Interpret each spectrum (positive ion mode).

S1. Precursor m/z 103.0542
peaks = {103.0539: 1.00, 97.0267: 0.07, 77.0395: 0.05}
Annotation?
Composition C8H7+; not identified further. This scan alone may not settle the call. Retention 0.7 min.

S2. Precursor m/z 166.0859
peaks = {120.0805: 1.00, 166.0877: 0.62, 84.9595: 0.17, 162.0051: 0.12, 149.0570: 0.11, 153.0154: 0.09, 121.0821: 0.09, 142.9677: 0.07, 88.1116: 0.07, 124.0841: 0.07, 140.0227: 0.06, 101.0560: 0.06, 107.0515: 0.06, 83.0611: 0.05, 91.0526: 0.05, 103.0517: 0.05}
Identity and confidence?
Neutral losses: CH2O2 to 120.0805. By mass alone: 120.0805 C8H10N+, 88.1116 C5H14N+. Often a marker: 120.0805 (phenylalanine immonium); isomers are possible. Tentative formulas, best first: C9H12NO2+ 0.29. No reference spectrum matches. Retention 0.6 min.

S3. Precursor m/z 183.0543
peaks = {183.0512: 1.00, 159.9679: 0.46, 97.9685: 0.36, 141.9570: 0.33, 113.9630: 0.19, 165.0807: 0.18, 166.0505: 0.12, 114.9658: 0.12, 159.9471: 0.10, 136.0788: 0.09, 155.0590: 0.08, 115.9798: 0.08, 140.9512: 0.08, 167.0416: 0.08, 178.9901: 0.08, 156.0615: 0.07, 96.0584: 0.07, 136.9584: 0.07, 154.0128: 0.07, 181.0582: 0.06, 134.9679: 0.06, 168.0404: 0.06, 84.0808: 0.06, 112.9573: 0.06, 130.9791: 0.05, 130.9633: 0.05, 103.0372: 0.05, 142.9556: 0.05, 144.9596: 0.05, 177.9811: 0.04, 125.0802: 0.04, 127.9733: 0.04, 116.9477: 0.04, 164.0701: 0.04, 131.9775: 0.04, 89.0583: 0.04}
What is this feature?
Neutral losses: CO to 155.0590. Formula: undetermined. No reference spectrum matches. Retention 0.5 min.

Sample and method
Organism: Homo sapiens
Acquired on: maXis impact HD
Extract: 90% ethanol-water
Method: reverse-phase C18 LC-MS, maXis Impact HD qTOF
Material: stool (fecal swab)
Study: American Gut Phase 1 - Metabolomics
Keywords: human, stool, fecal, metabolome
